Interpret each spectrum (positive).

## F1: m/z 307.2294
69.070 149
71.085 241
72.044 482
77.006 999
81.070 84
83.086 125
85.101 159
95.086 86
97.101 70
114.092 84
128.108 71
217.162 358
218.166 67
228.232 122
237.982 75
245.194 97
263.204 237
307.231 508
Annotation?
[M+H]+ of C16H34O3S; a weak lead is 2-(2-dodecylsulfinylethoxy)ethanol, CCCCCCCCCCCCS(=O)CCOCCO or something close to it. RT = 31.6 min.
Peaks: 69.070: C5H9+; 71.085: C5H11+; 77.006: C2H5OS+; 81.070: C6H9+; 83.086: C6H11+; 85.101: C6H13+; 95.086: C7H11+; 97.101: C7H13+; 217.162: C12H25OS+; 245.194: C14H29OS+; 263.204: C14H31O2S+; 307.231: C16H35O3S+ (precursor)
Possible structures for C16H34O3S [M+H]+ (probability): 40% 2-(2-dodecylsulfinylethoxy)ethanol, CCCCCCCCCCCCS(=O)CCOCCO; 60% something else

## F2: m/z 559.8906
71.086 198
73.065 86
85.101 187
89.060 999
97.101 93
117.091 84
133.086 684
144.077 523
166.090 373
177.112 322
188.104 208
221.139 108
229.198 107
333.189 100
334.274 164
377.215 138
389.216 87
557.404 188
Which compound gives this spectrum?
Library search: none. No formula scored well. By mass alone: 144.077 C5H10N3O2+, 133.086 C6H13O3+, 117.091 C6H13O2+, 97.101 C7H13+, 89.060 C4H9O2+, 85.101 C6H13+, 73.065 C4H9O+, 71.086 C5H11+. Possible markers: 133.086 (polyethylene glycol unit), 89.060 (polyethylene glycol unit). RT = 32.1 min

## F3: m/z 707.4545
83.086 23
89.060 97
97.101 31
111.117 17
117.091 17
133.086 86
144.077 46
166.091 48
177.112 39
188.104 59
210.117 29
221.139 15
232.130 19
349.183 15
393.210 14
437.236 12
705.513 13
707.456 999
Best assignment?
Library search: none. No formula scored well. By mass alone: 144.077 C5H10N3O2+, 133.086 C6H13O3+, 117.091 C6H13O2+, 111.117 C8H15+, 97.101 C7H13+, 89.060 C4H9O2+, 83.086 C6H11+. Possible markers: 133.086 (polyethylene glycol unit), 89.060 (polyethylene glycol unit). RT = 32.0 min

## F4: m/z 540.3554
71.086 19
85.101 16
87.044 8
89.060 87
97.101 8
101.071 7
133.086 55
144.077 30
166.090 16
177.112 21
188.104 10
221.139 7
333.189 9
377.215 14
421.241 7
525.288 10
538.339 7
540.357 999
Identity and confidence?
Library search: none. No formula scored well. By mass alone: 144.077 C5H10N3O2+, 133.086 C6H13O3+, 101.071 C4H9N2O+, 97.101 C7H13+, 89.060 C4H9O2+, 87.044 C4H7O2+, 85.101 C6H13+, 71.086 C5H11+. Possible markers: 133.086 (polyethylene glycol unit), 89.060 (polyethylene glycol unit). RT = 32.1 min

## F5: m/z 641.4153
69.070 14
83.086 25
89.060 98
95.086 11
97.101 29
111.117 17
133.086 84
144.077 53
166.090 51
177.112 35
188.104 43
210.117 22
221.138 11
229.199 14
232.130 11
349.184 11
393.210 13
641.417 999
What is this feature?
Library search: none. No formula scored well. By mass alone: 133.086 C6H13O3+, 111.117 C8H15+, 97.101 C7H13+, 95.086 C7H11+, 89.060 C4H9O2+, 83.086 C6H11+, 69.070 C5H9+. Possible markers: 133.086 (polyethylene glycol unit), 89.060 (polyethylene glycol unit). RT = 32.2 min

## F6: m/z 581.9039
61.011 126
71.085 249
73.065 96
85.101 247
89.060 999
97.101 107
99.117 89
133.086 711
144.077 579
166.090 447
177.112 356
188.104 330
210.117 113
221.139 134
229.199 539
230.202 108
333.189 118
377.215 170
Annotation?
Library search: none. No formula scored well. By mass alone: 144.077 C5H10N3O2+, 133.086 C6H13O3+, 99.117 C7H15+, 97.101 C7H13+, 89.060 C4H9O2+, 85.101 C6H13+, 71.085 C5H11+. Possible markers: 133.086 (polyethylene glycol unit), 89.060 (polyethylene glycol unit). RT = 32.0 min

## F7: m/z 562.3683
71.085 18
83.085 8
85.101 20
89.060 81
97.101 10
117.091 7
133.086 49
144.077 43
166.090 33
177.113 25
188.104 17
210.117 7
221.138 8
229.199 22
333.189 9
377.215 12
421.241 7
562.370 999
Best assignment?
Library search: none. No formula scored well. By mass alone: 144.077 C5H10N3O2+, 133.086 C6H13O3+, 97.101 C7H13+, 89.060 C4H9O2+, 85.101 C6H13+, 83.085 C6H11+, 71.085 C5H11+. Possible markers: 133.086 (polyethylene glycol unit), 89.060 (polyethylene glycol unit). RT = 32.1 min

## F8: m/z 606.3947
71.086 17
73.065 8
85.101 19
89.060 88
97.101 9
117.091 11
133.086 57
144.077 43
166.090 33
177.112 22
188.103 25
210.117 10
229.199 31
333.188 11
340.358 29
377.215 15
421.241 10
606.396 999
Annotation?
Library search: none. No formula scored well. By mass alone: 97.101 C7H13+, 89.060 C4H9O2+, 85.101 C6H13+, 71.086 C5H11+. Possible markers: 89.060 (polyethylene glycol unit). RT = 31.8 min

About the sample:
MS platform: maXis
Preparation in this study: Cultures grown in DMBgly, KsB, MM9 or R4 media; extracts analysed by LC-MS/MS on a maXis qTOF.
Study design: Paired omics dataset of Pseudomonas, Streptomyces and Nocardia strains grown in different media, with medium controls and blanks. Metabolites were profiled by LC-MS for molecular networking.
Medium: KsB
Run type: medium control
Title: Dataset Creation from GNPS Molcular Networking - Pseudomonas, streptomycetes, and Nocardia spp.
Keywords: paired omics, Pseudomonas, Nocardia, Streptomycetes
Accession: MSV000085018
